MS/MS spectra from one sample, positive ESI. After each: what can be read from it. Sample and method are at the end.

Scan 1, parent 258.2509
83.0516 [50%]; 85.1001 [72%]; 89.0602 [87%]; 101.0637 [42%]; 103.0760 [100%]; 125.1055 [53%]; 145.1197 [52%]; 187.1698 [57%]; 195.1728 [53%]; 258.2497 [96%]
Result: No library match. No confident formula. Elutes at 7.5 min.

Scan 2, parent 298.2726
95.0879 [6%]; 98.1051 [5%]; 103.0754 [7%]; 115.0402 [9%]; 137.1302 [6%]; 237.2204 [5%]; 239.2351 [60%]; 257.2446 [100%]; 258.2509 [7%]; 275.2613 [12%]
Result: Composition C18H36NO2+; not identified further. A better scan would help confirm this. Some main peaks are unassigned, so the spectrum may be mixed. Elutes at 7.5 min.

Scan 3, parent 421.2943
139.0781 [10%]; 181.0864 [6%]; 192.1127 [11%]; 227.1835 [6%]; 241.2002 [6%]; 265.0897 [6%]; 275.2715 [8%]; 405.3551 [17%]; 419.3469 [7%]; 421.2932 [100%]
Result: Best ion formula, uncertain: C23H42NaO5+. Another ion of the same compound would help confirm this. Elutes at 7.6 min.

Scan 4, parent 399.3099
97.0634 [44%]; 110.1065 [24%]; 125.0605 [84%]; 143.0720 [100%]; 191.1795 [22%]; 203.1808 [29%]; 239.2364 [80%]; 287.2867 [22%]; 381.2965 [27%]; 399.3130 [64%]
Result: Best ion formula, uncertain: C23H43O5+. Elutes at 7.6 min.

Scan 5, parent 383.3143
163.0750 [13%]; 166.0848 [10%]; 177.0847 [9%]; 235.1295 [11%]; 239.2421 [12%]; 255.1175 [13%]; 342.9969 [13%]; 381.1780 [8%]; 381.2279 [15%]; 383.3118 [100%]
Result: Composition C21H44NaO4+; not identified further. Another ion of the same compound would help confirm this. Elutes at 7.6 min.

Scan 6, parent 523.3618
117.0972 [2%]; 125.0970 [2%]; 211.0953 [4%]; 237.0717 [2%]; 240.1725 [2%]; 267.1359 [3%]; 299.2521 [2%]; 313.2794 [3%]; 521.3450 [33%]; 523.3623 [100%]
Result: Best ion formula, uncertain: C28H52NaO7+. A better scan would help confirm this. Elutes at 7.7 min.

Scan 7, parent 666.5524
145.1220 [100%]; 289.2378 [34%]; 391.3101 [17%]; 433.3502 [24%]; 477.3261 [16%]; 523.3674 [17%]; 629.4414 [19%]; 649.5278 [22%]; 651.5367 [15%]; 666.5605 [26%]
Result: Likely formula C36H72O9 ([M+NH4]+, ion C36H76NO9+). A better scan would help confirm this. Elutes at 7.7 min.
Structure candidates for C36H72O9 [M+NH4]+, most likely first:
1,6,11,16,21,26,31,36,41-nonaoxacyclopentatetracontane, C1CCOCCCCOCCCCOCCCCOCCCCOCCCCOCCCCOCCCCOCCCCOC1 0.13
something else 0.87
Fragment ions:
m/z 145.1220 C8H17O2+
m/z 289.2378 C16H33O4+
m/z 433.3502 C24H49O6+
m/z 649.5278 C36H73O9+ (loss of NH3)

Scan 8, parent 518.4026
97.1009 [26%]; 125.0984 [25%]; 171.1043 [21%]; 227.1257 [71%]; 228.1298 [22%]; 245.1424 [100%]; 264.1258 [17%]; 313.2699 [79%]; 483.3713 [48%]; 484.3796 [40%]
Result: Best ion formula, uncertain: C28H56NO7+. A better scan would help confirm this. Elutes at 7.7 min.

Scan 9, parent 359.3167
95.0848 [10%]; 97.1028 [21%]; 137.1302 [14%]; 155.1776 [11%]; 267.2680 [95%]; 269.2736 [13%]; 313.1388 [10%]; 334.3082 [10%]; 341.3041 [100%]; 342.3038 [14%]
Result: Likely formula C21H42O4 ([M+H]+, ion C21H43O4+). A better scan would help confirm this. Elutes at 7.7 min.
Fragment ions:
m/z 95.0848 C7H11+
m/z 267.2680 C18H35O+ (loss of C3H8O3)
m/z 341.3041 C21H41O3+ (loss of H2O)

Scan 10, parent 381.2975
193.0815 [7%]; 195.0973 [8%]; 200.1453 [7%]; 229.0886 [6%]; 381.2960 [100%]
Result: Best ion formula, uncertain: C21H42NaO4+. Another ion of the same compound would help confirm this. Elutes at 7.7 min.

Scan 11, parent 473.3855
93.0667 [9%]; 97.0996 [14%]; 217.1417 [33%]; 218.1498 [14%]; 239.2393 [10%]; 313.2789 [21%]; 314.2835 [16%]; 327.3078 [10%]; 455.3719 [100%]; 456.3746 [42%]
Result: Best ion formula, uncertain: C27H53O6+. A better scan would help confirm this. Elutes at 7.7 min.
Fragment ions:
m/z 217.1417 C11H21O4+
m/z 455.3719 C27H51O5+ (loss of H2O)

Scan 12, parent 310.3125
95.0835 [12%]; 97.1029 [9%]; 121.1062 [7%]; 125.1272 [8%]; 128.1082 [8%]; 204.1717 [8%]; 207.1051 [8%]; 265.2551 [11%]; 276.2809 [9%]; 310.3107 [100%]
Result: Best ion formula, uncertain: C20H40NO+. A better scan would help confirm this. Elutes at 7.8 min.

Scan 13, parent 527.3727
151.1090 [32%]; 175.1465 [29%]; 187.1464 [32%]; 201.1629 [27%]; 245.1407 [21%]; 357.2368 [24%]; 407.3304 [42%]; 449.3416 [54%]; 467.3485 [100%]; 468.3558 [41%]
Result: Best ion formula, uncertain: C33H51O5+. Class: Prenol lipids. Elutes at 7.8 min.
Structure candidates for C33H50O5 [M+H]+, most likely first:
COC(=O)C12CCC3(C)C(=CCC4C5(C)CCC(=O)C(C)(C)C5CCC43C)C1CC(C)(C)C(OC(C)=O)C2 0.14
COC(=O)C12CCC3(C)C(=CCC4C5(C)CCC(OC(C)=O)C(C)(C)C5CCC43C)C1CC(C)(C)C(=O)C2 0.13
something else 0.73
Fragment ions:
m/z 201.1629 C15H21+
m/z 407.3304 C29H43O+
m/z 449.3416 C31H45O2+ (loss of C2H6O3)
m/z 467.3485 C31H47O3+ (loss of C2H4O2)
m/z 468.3558 C31H48O3+•

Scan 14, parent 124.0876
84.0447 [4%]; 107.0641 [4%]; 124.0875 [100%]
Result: Best ion formula, uncertain: C6H10N3+. A better scan would help confirm this. Elutes at 7.8 min.

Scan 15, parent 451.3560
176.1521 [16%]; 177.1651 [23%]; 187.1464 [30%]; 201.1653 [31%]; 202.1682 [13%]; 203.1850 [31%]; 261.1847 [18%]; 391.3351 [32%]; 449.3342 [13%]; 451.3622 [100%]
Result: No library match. No confident formula. Mass differences fit C2H4O2 to 391.3351. Elutes at 7.9 min.

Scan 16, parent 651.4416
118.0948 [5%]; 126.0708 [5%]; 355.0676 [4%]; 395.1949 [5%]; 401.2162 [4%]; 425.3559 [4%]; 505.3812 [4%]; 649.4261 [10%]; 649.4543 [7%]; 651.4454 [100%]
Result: Best ion formula, uncertain: C35H64NaO9+. Another ion of the same compound would help confirm this. Elutes at 8.0 min.

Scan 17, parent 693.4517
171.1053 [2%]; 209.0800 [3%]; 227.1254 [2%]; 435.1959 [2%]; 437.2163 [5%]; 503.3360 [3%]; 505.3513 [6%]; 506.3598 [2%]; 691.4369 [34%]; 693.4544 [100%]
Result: Composition C37H66NaO10+; not identified further. Elutes at 8.1 min.

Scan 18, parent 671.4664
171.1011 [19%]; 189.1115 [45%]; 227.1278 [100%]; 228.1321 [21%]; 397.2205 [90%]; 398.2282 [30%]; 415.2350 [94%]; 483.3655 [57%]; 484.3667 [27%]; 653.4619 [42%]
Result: Best ion formula, uncertain: C37H67O10+. Elutes at 8.1 min.
Fragment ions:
m/z 171.1011 C9H15O3+
m/z 189.1115 C9H17O4+
m/z 227.1278 C12H19O4+
m/z 397.2205 C21H33O7+
m/z 398.2282 C21H34O7+•
m/z 415.2350 C21H35O8+
m/z 483.3655 C28H51O6+
m/z 653.4619 C37H65O9+ (loss of H2O)

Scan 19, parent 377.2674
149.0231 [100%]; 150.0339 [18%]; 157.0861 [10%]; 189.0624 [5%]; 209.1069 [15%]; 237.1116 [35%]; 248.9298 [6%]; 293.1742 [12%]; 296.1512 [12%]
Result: Best ion formula, uncertain: C23H37O4+. Elutes at 8.1 min.
Structure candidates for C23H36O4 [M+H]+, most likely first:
2-O-decyl 1-O-pentyl benzene-1,2-dicarboxylate, CCCCCCCCCCOC(=O)c1ccccc1C(=O)OCCCCC 0.29
CCCCCOC(=O)c1ccccc1C(=O)OC(CC)CCC(CC)CC 0.05
1-O-decyl 2-O-(3-methylbutyl) benzene-1,2-dicarboxylate, CCCCCCCCCCOC(=O)c1ccccc1C(=O)OCCC(C)C 0.05
2-O-decan-2-yl 1-O-pentyl benzene-1,2-dicarboxylate, CCCCCCCCC(C)OC(=O)c1ccccc1C(=O)OCCCCC 0.04
2-O-hexan-3-yl 1-O-nonyl benzene-1,2-dicarboxylate, CCCCCCCCCOC(=O)c1ccccc1C(=O)OC(CC)CCC 0.04
something else 0.53
Fragment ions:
m/z 149.0231 C8H5O3+
m/z 157.0861 C8H13O3+
m/z 237.1116 C13H17O4+
m/z 293.1742 C17H25O4+ (loss of C6H12)

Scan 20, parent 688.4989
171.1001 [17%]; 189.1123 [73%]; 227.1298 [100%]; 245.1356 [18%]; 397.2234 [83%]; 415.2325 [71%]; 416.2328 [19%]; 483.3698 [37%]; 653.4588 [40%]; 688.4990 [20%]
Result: Composition C37H70NO10+; not identified further. Class: Glycerolipids. A better scan would help confirm this. Elutes at 8.1 min.
Fragment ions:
m/z 171.1001 C9H15O3+
m/z 189.1123 C9H17O4+
m/z 227.1298 C15H17NO+•
m/z 415.2325 C21H35O8+
m/z 483.3698 C28H51O6+
m/z 653.4588 C37H65O9+ (loss of H2O + NH3)
m/z 688.4990 precursor

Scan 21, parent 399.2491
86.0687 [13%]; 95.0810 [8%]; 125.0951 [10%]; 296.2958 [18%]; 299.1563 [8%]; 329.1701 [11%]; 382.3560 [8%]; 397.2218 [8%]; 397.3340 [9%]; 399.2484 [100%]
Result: Best ion formula, uncertain: C23H36NaO4+. A better scan would help confirm this. Elutes at 8.1 min.

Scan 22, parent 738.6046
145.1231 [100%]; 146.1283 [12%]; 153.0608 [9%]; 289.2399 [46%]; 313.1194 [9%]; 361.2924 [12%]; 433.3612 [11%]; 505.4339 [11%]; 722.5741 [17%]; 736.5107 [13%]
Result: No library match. No confident formula. Fragments with one fitting formula: 145.1231 C8H17O2+. Elutes at 8.1 min.

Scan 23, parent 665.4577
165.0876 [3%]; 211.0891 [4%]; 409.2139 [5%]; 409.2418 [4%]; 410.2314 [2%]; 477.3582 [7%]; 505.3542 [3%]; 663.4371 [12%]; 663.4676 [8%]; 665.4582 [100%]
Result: Best ion formula, uncertain: C36H66NaO9+. Another ion of the same compound would help confirm this. Elutes at 8.1 min.

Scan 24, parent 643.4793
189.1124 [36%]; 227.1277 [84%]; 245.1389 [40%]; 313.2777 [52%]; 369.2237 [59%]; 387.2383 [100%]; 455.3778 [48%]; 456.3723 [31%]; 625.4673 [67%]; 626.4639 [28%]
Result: Best ion formula, uncertain: C36H67O9+. Elutes at 8.2 min.
Fragment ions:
m/z 189.1124 C9H17O4+
m/z 227.1277 C12H19O4+
m/z 245.1389 C12H21O5+
m/z 387.2383 C20H35O7+
m/z 625.4673 C36H65O8+ (loss of H2O)

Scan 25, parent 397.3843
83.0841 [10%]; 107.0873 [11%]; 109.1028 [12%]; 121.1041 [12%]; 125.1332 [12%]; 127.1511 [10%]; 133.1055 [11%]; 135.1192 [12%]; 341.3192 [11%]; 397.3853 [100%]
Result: Best ion formula, uncertain: C29H49+. A better scan would help confirm this. Elutes at 8.2 min.

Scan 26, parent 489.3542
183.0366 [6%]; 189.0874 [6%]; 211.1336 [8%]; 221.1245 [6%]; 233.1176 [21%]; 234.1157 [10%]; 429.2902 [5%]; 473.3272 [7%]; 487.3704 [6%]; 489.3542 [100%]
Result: Best ion formula, uncertain: C30H49O5+. A better scan would help confirm this. Elutes at 8.2 min.

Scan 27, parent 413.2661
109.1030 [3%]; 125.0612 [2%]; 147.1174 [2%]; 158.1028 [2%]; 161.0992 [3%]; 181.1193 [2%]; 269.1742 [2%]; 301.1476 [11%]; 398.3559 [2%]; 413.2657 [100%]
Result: Likely formula C24H38O4 ([M+Na]+, ion C24H38NaO4+). Elutes at 8.2 min.

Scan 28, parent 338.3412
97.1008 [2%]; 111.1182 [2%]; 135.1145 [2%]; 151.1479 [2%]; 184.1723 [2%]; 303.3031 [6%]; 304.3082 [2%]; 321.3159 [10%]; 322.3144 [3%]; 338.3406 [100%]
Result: Likely the lipid FA 22:1 amide (C22H43NO, [M+H]+). Elutes at 8.3 min.
Fragment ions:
m/z 97.1008 C7H13+
m/z 151.1479 C11H19+
m/z 303.3031 C22H39+ (loss of H2O + NH3)
m/z 321.3159 C22H41O+ (loss of NH3)
m/z 338.3406 precursor

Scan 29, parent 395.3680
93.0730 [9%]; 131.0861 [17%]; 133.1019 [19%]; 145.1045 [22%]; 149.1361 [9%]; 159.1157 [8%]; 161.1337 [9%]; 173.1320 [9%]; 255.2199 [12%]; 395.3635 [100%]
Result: Best ion formula, uncertain: C29H47+. A better scan would help confirm this. Elutes at 8.3 min.

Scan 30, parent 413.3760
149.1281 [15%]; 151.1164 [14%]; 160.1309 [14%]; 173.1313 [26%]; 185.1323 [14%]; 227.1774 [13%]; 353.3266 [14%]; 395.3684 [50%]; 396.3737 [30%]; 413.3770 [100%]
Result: Best ion formula, uncertain: C29H49O+. Elutes at 8.3 min.

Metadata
Organism or sample type: Homo sapiens
MS platform: maXis
Preparation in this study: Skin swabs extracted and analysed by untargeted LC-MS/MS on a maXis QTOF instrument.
This injection: clinical group: healthy; material: skin swab
Title: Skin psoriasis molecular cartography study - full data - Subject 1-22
